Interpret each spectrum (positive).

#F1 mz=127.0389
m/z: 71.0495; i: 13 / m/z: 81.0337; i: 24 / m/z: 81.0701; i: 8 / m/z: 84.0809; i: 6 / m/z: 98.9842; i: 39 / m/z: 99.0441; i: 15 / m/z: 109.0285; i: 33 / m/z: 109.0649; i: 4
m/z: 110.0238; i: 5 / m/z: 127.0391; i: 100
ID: Losses from the precursor: H2O to 109.0285, CO to 99.0441, CH2O2 to 81.0337. By mass alone: 109.0285 C6H5O2+, 99.0441 C5H7O2+, 81.0337 C5H5O+, 71.0495 C4H7O+. It comes off at 457 s.

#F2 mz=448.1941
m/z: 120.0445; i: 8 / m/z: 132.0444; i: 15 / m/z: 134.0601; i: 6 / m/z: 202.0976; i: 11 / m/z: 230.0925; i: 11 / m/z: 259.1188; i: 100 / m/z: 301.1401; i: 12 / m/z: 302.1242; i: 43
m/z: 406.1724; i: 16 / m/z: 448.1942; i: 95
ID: Tentatively NC1=NC2NCC(CNc3ccc(C(=O)NC(CCC(=O)O)C(=O)O)cc3)NC2C(=O)N1 (C19H25N7O6, [M+H]+). (p = 0.60). It comes off at 458 s.
Annotated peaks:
- 448.1942 C19H26N7O6+ precursor
- 406.1724 C18H24N5O6+ (CH2N2 lost)
- 302.1242 C14H16N5O3+
- 230.0925 C12H12N3O2+
- 202.0976 C11H12N3O+
- 134.0601 C8H8NO+
- 132.0444 C8H6NO+
- 120.0445 C7H6NO+
Chance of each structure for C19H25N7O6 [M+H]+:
- NC1=NC2NCC(CNc3ccc(C(=O)NC(CCC(=O)O)C(=O)O)cc3)NC2C(=O)N1 (60%)
- other (40%)

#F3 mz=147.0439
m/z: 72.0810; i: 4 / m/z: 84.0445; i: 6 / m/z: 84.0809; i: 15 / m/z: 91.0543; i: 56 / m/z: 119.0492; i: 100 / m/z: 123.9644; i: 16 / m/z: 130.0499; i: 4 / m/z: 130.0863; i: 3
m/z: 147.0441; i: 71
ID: Losses from the precursor: CO to 119.0492. By mass alone: 91.0543 C7H7+, 84.0809 C5H10N+, 84.0445 C4H6NO+. It comes off at 459 s.

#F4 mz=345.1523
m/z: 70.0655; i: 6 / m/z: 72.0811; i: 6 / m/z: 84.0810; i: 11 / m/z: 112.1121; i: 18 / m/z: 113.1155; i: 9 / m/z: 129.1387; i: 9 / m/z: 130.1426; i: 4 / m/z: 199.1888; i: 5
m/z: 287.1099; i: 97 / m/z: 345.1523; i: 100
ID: Ion formula probably C15H22N4NaO4+. This ion alone may not settle the call. It comes off at 460 s.

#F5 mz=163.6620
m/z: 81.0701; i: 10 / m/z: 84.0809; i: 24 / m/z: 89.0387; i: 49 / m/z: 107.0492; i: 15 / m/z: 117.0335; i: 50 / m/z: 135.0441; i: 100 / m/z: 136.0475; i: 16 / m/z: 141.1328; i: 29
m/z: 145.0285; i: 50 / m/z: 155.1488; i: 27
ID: No annotation. It comes off at 461 s.

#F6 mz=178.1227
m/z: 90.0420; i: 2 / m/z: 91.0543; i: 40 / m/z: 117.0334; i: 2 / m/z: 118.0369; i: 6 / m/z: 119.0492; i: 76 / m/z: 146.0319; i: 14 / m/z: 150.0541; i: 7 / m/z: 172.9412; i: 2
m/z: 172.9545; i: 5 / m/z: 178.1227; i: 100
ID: Ion formula C11H16NO+; adduct and structure open. This scan alone may not settle the call. (p = 0.98). It comes off at 461 s.
Annotated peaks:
- 178.1227 C11H16NO+ precursor
- 119.0492 C8H7O+ (C3H9N lost)
- 91.0543 C7H7+ (C4H9NO lost)
Chance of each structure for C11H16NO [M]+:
- [(E)-2-(4-hydroxyphenyl)ethenyl]-trimethylazanium, C[N+](C)(C)C=Cc1ccc(O)cc1 (11%)
- trimethyl(phenacyl)azanium, C[N+](C)(C)CC(=O)c1ccccc1 (9%)
- trimethyl-(4-methylbenzoyl)azanium, Cc1ccc(C(=O)[N+](C)(C)C)cc1 (5%)
- (2-formylphenyl)methyl-trimethylazanium, C[N+](C)(C)Cc1ccccc1C=O (5%)
- other (70%)

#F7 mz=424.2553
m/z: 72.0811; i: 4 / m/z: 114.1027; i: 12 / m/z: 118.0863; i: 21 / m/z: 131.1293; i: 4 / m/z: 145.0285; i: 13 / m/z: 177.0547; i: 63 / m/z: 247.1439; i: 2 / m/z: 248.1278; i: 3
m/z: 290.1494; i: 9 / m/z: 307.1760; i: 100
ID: Ion formula probably C20H34N5O5+. This ion alone may not settle the call. (p = 0.76). It comes off at 463 s.
Annotated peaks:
- 307.1760 C15H23N4O3+
- 290.1494 C15H20N3O3+
- 177.0547 C10H9O3+
- 145.0285 C9H5O2+
- 131.1293 C5H15N4+
- 118.0863 C5H12NO2+
- 114.1027 C5H12N3+

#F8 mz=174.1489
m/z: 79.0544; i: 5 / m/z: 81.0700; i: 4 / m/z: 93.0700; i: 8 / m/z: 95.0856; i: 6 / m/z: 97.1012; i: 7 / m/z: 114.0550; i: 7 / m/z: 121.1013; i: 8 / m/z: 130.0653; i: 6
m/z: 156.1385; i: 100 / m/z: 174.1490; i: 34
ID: Tentatively 9-aminononanoic acid, NCCCCCCCCC(=O)O (C9H19NO2, [M+H]+). (p = 0.64). It comes off at 463 s.
Annotated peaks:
- 174.1490 C9H20NO2+ precursor
- 156.1385 C9H18NO+ (H2O lost)
- 121.1013 C9H13+ (2 H2O + NH3 lost)
- 97.1012 C7H13+ (C2H7NO2 lost)
- 95.0856 C7H11+ (C2H9NO2 lost)
- 93.0700 C7H9+ (C2H11NO2 lost)
- 81.0700 C6H9+ (C3H11NO2 lost)
- 79.0544 C6H7+ (C3H13NO2 lost)
Chance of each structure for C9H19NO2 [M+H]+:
- 9-aminononanoic acid, NCCCCCCCCC(=O)O (64%)
- other (36%)

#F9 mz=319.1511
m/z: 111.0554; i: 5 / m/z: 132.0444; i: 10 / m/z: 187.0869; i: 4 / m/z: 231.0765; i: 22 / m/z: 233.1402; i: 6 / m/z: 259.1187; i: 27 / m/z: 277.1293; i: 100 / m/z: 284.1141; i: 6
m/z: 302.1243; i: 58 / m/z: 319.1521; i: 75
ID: Losses from the precursor: NH3 to 302.1243. Tentative formulas, best first: C13H23N2O7+ (score 0.28, explains 80%). It comes off at 463 s.

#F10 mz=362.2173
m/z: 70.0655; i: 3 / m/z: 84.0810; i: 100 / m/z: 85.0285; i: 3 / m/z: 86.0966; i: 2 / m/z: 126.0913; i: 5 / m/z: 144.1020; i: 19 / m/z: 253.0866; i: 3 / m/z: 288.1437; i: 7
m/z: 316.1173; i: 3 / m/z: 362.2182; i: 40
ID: Ion formula probably C17H32NO7+. This ion alone may not settle the call. (p = 0.62). It comes off at 464 s.
Annotated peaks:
- 362.2182 C17H32NO7+ precursor
- 288.1437 C13H22NO6+ (C4H10O lost)
- 144.1020 C7H14NO2+
- 126.0913 C7H12NO+
- 84.0810 C5H10N+

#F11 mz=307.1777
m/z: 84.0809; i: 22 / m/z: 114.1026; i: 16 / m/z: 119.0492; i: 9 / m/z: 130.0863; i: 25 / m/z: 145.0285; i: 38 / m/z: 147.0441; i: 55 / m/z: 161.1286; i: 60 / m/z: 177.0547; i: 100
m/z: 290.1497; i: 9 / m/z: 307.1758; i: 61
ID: Tentatively Feruloyl agmatine, COc1cc(C=CC(=O)NCCCCNC(=N)N)ccc1O (C15H22N4O3, [M+H]+). (p = 0.67). It comes off at 469 s.
Annotated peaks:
- 307.1758 C15H23N4O3+ precursor
- 290.1497 C15H20N3O3+ (NH3 lost)
- 177.0547 C10H9O3+
- 161.1286 C7H17N2O2+
- 147.0441 C9H7O2+
- 145.0285 C9H5O2+
- 130.0863 C6H12NO2+
- 119.0492 C8H7O+
- 114.1026 C5H12N3+
- 84.0809 C5H10N+
Chance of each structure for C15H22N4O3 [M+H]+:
- Feruloyl agmatine, COc1cc(C=CC(=O)NCCCCNC(=N)N)ccc1O (67%)
- COc1cc(C=CC(=O)NC(N)=NCCCCN)ccc1O (6%)
- other (27%)

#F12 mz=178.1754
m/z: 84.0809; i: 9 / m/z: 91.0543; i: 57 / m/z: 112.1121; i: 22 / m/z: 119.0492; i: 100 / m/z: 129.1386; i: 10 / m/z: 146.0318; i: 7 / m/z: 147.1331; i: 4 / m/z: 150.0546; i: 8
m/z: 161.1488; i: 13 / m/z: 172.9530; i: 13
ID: Losses from the precursor: NH3 to 161.1488. It comes off at 470 s.

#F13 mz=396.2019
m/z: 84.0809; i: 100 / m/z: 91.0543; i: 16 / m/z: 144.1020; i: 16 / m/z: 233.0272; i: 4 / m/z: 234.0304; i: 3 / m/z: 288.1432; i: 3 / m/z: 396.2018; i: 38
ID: Ion formula probably C20H30NO7+. (p = 0.72). It comes off at 471 s.
Annotated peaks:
- 396.2018 C20H30NO7+ precursor
- 144.1020 C7H14NO2+
- 91.0543 C7H7+
- 84.0809 C5H10N+

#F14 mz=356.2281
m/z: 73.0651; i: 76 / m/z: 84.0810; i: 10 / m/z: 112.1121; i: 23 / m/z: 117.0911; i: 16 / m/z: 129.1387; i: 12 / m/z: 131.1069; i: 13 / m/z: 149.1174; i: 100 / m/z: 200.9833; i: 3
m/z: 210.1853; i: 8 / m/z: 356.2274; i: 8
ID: Tentative formulas, best first: C15H34NO8+ (score 0.62, explains 77%). If C15H34NO8+: fragment formulas: 210.1853 C13H24NO+, 149.1174 C7H17O3+, 131.1069 C7H15O2+, 117.0911 C6H13O2+, 73.0651 C4H9O+. It comes off at 472 s.

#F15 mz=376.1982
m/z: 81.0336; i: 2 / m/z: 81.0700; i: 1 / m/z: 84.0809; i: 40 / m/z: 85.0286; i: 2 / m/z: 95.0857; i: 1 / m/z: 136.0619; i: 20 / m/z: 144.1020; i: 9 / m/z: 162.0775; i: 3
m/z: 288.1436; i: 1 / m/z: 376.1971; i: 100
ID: By mass alone: 162.0775 C7H8N5+, 144.1020 C7H14NO2+, 136.0619 C5H6N5+, 84.0809 C5H10N+, 81.0336 C5H5O+. Tentative formulas, best first: C18H26N5O4+ (score 0.28, explains 96%). It comes off at 473 s.

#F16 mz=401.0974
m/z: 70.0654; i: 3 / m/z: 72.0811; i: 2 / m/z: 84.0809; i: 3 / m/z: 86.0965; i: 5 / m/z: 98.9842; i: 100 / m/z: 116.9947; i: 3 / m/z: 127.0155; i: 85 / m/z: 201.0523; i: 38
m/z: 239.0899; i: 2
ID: Ion formula probably C10H27O12P2+. (p = 0.81). It comes off at 474 s.
Annotated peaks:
- 201.0523 C5H14O6P+
- 127.0155 C2H8O4P+
- 98.9842 H4O4P+
Chance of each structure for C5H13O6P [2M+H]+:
- 2,3-dihydroxypropyl ethyl hydrogen phosphate, CCOP(=O)(O)OCC(O)CO (30%)
- 1,3-dihydroxypropan-2-yl ethyl hydrogen phosphate, CCOP(=O)(O)OC(CO)CO (19%)
- other (51%)

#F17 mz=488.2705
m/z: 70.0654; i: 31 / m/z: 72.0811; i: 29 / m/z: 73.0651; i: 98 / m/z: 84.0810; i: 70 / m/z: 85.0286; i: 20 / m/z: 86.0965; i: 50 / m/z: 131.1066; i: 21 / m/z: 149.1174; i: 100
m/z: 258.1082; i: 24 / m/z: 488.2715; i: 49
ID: Ion C21H38N5O8+, likely [M+H]+ of C21H37N5O8; structure open. This scan alone may not settle the call. (p = 0.85). It comes off at 474 s.
Annotated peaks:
- 488.2715 C21H38N5O8+ precursor
- 258.1082 C10H16N3O5+
- 149.1174 C7H17O3+
- 131.1066 C7H15O2+
- 86.0965 C5H12N+
- 85.0286 C4H5O2+
- 84.0810 C5H10N+
- 73.0651 C4H9O+
- 72.0811 C4H10N+
- 70.0654 C4H8N+

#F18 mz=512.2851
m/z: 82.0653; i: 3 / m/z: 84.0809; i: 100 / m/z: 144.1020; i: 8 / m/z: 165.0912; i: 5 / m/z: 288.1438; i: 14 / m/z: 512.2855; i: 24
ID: Tentative formulas, best first: C26H42NO9+ (score 0.89, explains 100%). If C26H42NO9+: fragments: 288.1438 C13H22NO6+, 165.0912 C10H13O2+. It comes off at 475 s.

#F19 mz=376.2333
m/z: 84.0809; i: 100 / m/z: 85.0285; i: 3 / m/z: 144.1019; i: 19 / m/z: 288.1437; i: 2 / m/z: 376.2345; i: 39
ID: Ion formula probably C18H34NO7+. (p = 0.56). It comes off at 475 s.
Annotated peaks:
- 376.2345 C18H34NO7+ precursor
- 144.1019 C7H14NO2+
- 84.0809 C5H10N+

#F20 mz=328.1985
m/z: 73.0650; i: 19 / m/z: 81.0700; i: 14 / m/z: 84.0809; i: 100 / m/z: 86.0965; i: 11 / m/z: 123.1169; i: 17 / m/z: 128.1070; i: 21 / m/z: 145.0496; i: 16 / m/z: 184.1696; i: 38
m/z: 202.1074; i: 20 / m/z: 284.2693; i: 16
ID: By mass alone: 128.1070 C7H14NO+, 123.1169 C9H15+, 86.0965 C5H12N+, 84.0809 C5H10N+, 81.0700 C6H9+, 73.0650 C4H9O+. It comes off at 475 s.

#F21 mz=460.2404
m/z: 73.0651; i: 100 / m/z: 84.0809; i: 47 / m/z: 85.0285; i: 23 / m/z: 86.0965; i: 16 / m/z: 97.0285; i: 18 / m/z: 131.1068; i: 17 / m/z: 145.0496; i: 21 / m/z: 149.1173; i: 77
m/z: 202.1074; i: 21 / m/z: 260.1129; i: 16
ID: Ion formula probably C18H38NO12+. (p = 0.59). It comes off at 476 s.
Annotated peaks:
- 202.1074 C9H16NO4+
- 149.1173 C7H17O3+
- 145.0496 C6H9O4+
- 131.1068 C7H15O2+
- 97.0285 C5H5O2+
- 85.0285 C4H5O2+
- 73.0651 C4H9O+

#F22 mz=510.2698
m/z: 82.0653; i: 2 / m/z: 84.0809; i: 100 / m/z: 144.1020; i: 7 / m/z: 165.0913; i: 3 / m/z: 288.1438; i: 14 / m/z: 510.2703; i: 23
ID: Ion formula probably C26H40NO9+. This ion alone may not settle the call. (p = 0.69). It comes off at 477 s.
Annotated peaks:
- 510.2703 C26H40NO9+ precursor
- 288.1438 C13H22NO6+
- 144.1020 C7H14NO2+
- 84.0809 C5H10N+

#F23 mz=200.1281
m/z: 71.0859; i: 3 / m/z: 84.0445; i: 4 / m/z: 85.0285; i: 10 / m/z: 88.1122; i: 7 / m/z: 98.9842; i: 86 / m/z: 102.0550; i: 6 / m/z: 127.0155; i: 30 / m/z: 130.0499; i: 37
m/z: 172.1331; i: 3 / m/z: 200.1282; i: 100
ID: Ion formula C10H18NO3+; adduct and structure open. This ion alone may not settle the call. It comes off at 477 s.

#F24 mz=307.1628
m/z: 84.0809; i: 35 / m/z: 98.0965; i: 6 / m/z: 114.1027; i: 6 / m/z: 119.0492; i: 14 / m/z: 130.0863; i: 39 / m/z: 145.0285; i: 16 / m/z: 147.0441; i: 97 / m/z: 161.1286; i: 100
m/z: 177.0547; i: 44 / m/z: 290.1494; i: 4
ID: Ion formula probably C14H24N2NaO4+. This ion alone may not settle the call. (p = 0.73). It comes off at 478 s.
Annotated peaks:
- 161.1286 C7H17N2O2+
- 147.0441 C9H7O2+
- 145.0285 C9H5O2+
- 130.0863 C6H12NO2+
- 119.0492 C8H7O+
- 98.0965 C6H12N+
- 84.0809 C5H10N+

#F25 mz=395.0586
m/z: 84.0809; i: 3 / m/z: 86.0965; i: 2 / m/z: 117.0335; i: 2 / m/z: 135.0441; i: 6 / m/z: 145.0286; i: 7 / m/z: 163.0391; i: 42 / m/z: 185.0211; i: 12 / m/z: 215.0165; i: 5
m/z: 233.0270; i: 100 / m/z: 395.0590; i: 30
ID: Tentatively 2-O-caffeoylglucaric acid, O=C(C=Cc1ccc(O)c(O)c1)OC(C(=O)O)C(O)C(O)C(O)C(=O)O (C15H16O11, [M+Na]+). (p = 0.60). It comes off at 479 s.
Annotated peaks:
- 395.0590 C15H16NaO11+ precursor
- 233.0270 C6H10NaO8+
- 215.0165 C6H8NaO7+
- 185.0211 C9H6NaO3+
- 163.0391 C9H7O3+
- 145.0286 C9H5O2+
- 135.0441 C8H7O2+
Chance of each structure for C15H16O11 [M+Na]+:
- 2-O-caffeoylglucaric acid, O=C(C=Cc1ccc(O)c(O)c1)OC(C(=O)O)C(O)C(O)C(O)C(=O)O (60%)
- O=C(C=Cc1ccc(O)c(O)c1)OC(=O)C(O)C(O)C(O)C(O)C(=O)O (4%)
- other (36%)

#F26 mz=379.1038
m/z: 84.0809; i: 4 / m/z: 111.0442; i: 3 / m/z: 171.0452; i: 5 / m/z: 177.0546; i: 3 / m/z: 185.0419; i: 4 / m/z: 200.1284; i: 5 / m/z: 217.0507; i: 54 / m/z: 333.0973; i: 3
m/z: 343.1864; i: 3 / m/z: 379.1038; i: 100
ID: Ion C13H24NaO9S+, likely [M+Na]+ of C13H24O9S; structure open. This scan alone may not settle the call. (p = 0.78). It comes off at 479 s.
Annotated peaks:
- 379.1038 C13H24NaO9S+ precursor
- 333.0973 C12H22NaO7S+ (CH2O2 lost)
- 217.0507 C7H14NaO4S+
- 177.0546 C10H9O3+
- 171.0452 C6H12NaO2S+
- 111.0442 C6H7O2+

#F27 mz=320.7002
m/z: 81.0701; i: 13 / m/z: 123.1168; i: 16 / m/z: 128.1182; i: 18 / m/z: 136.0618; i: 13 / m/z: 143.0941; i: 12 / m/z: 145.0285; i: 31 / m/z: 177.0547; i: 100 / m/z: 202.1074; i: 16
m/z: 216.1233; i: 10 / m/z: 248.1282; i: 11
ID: By mass alone: 81.0701 C6H9+. It comes off at 480 s.

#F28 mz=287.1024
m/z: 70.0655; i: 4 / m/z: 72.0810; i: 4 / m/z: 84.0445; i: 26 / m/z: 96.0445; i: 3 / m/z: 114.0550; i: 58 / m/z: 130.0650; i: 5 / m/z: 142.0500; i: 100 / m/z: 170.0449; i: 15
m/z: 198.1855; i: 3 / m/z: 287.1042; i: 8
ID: Ion C15H15N2O4+, likely [M+H]+ of C15H14N2O4; structure open. (p = 0.73). It comes off at 480 s.
Annotated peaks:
- 287.1042 C15H15N2O4+ precursor
- 170.0449 C7H8NO4+
- 142.0500 C6H8NO3+
- 130.0650 C9H8N+
- 114.0550 C5H8NO2+
- 84.0445 C4H6NO+
- 70.0655 C4H8N+

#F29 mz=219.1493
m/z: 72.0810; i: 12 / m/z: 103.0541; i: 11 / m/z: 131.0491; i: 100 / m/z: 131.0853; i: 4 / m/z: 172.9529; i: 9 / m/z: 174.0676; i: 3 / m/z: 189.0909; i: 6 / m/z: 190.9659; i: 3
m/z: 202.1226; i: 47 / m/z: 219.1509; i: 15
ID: Tentatively Cinnamoyl putrescin, NCCCCNC(=O)C=Cc1ccccc1 (C13H18N2O, [M+H]+). Likely class: Cinnamic acids and derivatives. (p = 0.65). It comes off at 483 s.
Annotated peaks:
- 219.1509 C13H19N2O+ precursor
- 202.1226 C13H16NO+ (NH3 lost)
- 131.0491 C9H7O+ (C4H12N2 lost)
- 103.0541 C8H7+
- 72.0810 C4H10N+
Chance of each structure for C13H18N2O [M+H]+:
- Cinnamoyl putrescin, NCCCCNC(=O)C=Cc1ccccc1 (65%)
- other (35%)

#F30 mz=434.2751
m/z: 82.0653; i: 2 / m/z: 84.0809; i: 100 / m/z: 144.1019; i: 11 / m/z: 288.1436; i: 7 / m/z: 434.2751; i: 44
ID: By mass alone: 144.1019 C7H14NO2+, 84.0809 C5H10N+. Tentative formulas, best first: C21H40NO8+ (score 0.86, explains 100%). It comes off at 484 s.

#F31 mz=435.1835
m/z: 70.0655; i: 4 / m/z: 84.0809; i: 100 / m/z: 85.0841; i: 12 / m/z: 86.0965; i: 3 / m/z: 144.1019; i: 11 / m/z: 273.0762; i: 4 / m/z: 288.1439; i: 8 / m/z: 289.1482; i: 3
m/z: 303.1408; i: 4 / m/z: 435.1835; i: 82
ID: By mass alone: 144.1019 C7H14NO2+, 84.0809 C5H10N+. It comes off at 484 s.

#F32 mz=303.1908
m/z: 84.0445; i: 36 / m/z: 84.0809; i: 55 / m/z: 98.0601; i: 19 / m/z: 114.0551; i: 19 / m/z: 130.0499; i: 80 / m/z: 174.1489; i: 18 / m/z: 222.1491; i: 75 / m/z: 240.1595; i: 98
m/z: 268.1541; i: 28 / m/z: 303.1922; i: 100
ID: Ion formula probably C14H27N2O5+. This ion alone may not settle the call. (p = 0.61). It comes off at 485 s.
Annotated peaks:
- 303.1922 C14H27N2O5+ precursor
- 268.1541 C14H22NO4+ (H2O + NH3 lost)
- 240.1595 C13H22NO3+ (CH5NO2 lost)
- 222.1491 C13H20NO2+ (CH7NO3 lost)
- 174.1489 C9H20NO2+
- 130.0499 C5H8NO3+
- 114.0551 C5H8NO2+
- 98.0601 C5H8NO+
- 84.0809 C5H10N+
- 84.0445 C4H6NO+

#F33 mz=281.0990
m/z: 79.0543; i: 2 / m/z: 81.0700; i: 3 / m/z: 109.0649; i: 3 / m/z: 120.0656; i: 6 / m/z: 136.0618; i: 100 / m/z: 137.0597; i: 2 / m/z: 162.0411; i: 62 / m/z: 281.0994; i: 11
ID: Tentatively 3-hydroxy-2-(7H-purin-6-ylcarbamoylamino)butanoic acid, CC(O)C(NC(=O)Nc1ncnc2nc[nH]c12)C(=O)O (C10H12N6O4, [M+H]+). (p = 0.65). It comes off at 487 s.
Annotated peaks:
- 281.0994 C10H13N6O4+ precursor
- 162.0411 C6H4N5O+
- 136.0618 C5H6N5+
- 120.0656 C4H10NO3+
Chance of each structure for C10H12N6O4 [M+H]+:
- 3-hydroxy-2-(7H-purin-6-ylcarbamoylamino)butanoic acid, CC(O)C(NC(=O)Nc1ncnc2nc[nH]c12)C(=O)O (65%)
- other (35%)

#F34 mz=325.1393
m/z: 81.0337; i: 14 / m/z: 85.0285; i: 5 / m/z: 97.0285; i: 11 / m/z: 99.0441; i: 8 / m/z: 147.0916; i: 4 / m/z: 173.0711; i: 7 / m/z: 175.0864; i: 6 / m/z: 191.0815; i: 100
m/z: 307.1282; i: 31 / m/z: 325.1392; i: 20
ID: Likely Quinoxalinedione + 2Methyl +, Cc1cc2[nH]c(=O)c(=O)n(CC(O)C(O)C(O)CO)c2cc1C (C15H20N2O6, [M+H]+). (p = 0.78). It comes off at 488 s.
Annotated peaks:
- 325.1392 C15H21N2O6+ precursor
- 307.1282 C15H19N2O5+ (H2O lost)
- 191.0815 C10H11N2O2+
- 175.0864 C10H11N2O+
- 173.0711 C10H9N2O+
- 147.0916 C9H11N2+
- 99.0441 C5H7O2+
- 97.0285 C5H5O2+
- 85.0285 C4H5O2+
- 81.0337 C5H5O+
Chance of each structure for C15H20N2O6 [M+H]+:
- Quinoxalinedione + 2Methyl +, Cc1cc2[nH]c(=O)c(=O)n(CC(O)C(O)C(O)CO)c2cc1C (78%)
- other (22%)

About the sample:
Organism or sample type: Solanum lycopersicum
MS platform: Q Exactive
Preparation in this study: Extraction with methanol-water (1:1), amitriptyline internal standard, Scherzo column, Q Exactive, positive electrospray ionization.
Time: 1 days post planting
Material: Seedling
Method: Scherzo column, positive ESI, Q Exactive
Extract: methanol-water (1:1)
Project: Tomato Endophyte Positive Mode
